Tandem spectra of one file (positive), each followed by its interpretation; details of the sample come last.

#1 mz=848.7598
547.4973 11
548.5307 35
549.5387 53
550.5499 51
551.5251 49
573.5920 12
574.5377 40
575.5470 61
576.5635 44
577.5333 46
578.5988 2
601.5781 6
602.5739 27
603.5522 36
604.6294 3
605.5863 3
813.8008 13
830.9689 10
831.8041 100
Ion formula probably C53H100NO6+. What was isolated is the M+2 isotope of that ion. tR 27.2 min.

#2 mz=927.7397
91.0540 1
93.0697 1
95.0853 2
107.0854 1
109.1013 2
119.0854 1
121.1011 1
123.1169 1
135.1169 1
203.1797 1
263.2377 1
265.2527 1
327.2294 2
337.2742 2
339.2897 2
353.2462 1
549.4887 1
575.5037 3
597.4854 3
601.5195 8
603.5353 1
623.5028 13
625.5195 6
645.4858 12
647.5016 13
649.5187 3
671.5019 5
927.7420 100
Ion formula probably C59H100NaO6+. tR 27.3 min.
Peaks:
91.0540 C7H7+
93.0697 C7H9+
95.0853 C7H11+
107.0854 C8H11+
109.1013 C8H13+
119.0854 C9H11+
121.1011 C9H13+
123.1169 C9H15+
135.1169 C10H15+
203.1797 C15H23+
263.2377 C18H31O+
265.2527 C18H33O+
327.2294 C20H32NaO2+
337.2742 C21H37O3+
339.2897 C21H39O3+
353.2462 C22H34NaO2+
549.4887 C35H65O4+
597.4854 C37H66NaO4+
671.5019 C43H68NaO4+
927.7420 C59H100NaO6+ precursor

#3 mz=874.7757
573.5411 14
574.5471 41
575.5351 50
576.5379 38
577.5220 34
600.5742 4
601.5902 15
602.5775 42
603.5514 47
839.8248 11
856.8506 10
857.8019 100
Ion formula probably C55H102NO6+. What was isolated is the M+2 isotope of that ion. tR 27.3 min.

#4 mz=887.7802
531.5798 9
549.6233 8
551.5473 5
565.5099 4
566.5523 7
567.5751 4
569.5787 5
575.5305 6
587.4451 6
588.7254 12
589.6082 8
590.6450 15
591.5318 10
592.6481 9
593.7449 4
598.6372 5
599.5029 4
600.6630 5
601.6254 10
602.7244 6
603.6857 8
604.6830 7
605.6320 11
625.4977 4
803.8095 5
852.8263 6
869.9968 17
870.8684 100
Ion formula C55H103N2O6+; adduct and structure open. Another ion of the same compound would help confirm this. tR 27.3 min.

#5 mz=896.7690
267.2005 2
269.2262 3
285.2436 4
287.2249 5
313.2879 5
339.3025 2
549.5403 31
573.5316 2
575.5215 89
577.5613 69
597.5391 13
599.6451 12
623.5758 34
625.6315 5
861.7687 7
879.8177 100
Ion formula probably C57H102NO6+. tR 27.3 min.

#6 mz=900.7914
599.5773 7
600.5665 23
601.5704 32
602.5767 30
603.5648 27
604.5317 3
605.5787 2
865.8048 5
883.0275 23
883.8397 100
Ion formula probably C57H104NO6+. What was isolated is the M+2 isotope of that ion. tR 27.4 min.

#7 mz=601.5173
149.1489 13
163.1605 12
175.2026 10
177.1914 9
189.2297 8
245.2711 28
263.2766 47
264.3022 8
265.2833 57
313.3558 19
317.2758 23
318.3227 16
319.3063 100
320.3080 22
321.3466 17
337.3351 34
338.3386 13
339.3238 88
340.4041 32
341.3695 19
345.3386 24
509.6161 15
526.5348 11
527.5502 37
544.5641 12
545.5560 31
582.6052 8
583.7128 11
Ion formula probably C39H69O4+. A better scan would help confirm this. tR 27.5 min.

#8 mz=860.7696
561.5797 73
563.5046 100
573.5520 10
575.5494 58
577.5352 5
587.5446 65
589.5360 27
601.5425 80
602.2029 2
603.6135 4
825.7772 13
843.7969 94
Ion formula probably C54H102NO6+. tR 27.5 min.

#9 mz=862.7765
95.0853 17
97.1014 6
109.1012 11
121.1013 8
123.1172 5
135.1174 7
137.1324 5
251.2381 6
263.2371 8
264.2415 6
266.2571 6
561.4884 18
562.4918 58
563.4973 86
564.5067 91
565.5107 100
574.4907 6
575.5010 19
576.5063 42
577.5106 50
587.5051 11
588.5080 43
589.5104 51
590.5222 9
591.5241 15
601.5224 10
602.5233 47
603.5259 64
Ion formula probably C54H102NO6+. What was isolated is the M+2 isotope of that ion. tR 27.6 min.

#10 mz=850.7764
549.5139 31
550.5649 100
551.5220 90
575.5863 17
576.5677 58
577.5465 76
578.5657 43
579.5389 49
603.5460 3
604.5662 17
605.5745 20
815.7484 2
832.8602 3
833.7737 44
Ion formula C53H102NO6+; adduct and structure open. What was isolated is the M+2 isotope of that ion. tR 27.7 min.

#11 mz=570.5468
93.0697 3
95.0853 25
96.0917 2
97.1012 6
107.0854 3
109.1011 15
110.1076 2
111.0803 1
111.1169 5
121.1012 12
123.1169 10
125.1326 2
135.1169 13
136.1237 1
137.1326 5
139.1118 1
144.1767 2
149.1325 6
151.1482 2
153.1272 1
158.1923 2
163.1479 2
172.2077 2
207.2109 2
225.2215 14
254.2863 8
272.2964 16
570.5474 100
By mass alone: 163.1479 C12H19+, 151.1482 C11H19+, 149.1325 C11H17+, 139.1118 C9H15O+, 137.1326 C10H17+, 135.1169 C10H15+, 125.1326 C9H17+, 123.1169 C9H15+, 121.1012 C9H13+, 111.1169 C8H15+, 109.1011 C8H13+, 107.0854 C8H11+, 97.1012 C7H13+, 95.0853 C7H11+, 93.0697 C7H9+. tR 27.7 min.

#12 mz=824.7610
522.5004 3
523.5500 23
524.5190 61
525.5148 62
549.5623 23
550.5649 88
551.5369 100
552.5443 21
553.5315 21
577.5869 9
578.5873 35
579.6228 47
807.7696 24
Ion formula probably C51H100NO6+. What was isolated is the M+2 isotope of that ion. tR 27.8 min.

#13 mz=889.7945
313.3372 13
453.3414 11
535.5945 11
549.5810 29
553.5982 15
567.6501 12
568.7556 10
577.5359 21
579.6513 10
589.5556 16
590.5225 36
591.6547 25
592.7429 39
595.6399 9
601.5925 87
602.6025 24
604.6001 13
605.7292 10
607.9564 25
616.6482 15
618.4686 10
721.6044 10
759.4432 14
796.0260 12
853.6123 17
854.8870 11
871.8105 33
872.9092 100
Ion formula probably C55H105N2O6+. Another ion of the same compound would help confirm this. tR 27.8 min.

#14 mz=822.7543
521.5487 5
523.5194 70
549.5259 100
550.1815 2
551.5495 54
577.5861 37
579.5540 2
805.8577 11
Ion formula C51H100NO6+; adduct and structure open. A better scan would help confirm this. tR 27.9 min.

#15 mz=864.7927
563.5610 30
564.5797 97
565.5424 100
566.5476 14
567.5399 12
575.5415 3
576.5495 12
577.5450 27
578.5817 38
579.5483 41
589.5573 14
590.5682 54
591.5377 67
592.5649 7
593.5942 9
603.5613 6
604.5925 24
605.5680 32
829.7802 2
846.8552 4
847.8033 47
Ion formula C54H104NO6+; adduct and structure open. What was isolated is the M+2 isotope of that ion. tR 28.0 min.

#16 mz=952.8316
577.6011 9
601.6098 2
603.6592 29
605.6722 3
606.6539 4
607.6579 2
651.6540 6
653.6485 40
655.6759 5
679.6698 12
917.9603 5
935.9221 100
Ion formula probably C61H110NO6+. A better scan would help confirm this. Some main peaks are unassigned, so the spectrum may be mixed. tR 28.0 min.

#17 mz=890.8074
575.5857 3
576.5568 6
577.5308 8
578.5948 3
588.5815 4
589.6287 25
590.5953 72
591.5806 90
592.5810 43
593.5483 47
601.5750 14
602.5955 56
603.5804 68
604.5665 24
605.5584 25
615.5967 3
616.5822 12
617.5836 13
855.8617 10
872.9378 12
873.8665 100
Ion formula probably C56H106NO6+. What was isolated is the M+2 isotope of that ion. tR 28.0 min.

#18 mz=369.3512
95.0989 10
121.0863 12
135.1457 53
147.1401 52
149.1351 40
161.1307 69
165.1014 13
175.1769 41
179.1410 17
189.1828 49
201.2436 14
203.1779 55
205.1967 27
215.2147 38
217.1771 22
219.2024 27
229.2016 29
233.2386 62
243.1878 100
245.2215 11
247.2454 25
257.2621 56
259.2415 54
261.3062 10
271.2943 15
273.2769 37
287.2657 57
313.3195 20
Ion formula probably C27H45+. A better scan would help confirm this. Some main peaks are unassigned, so the spectrum may be mixed. tR 28.1 min.

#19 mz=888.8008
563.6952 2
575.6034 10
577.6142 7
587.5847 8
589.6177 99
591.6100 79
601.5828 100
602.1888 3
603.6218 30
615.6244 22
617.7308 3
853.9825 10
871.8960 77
Ion formula probably C56H106NO6+. tR 28.1 min.

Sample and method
Acquired on: LTQ Velos ETD
Sample metadata: method: LC-MS/MS lipidomics positive mode; run type: pooled QC
Title: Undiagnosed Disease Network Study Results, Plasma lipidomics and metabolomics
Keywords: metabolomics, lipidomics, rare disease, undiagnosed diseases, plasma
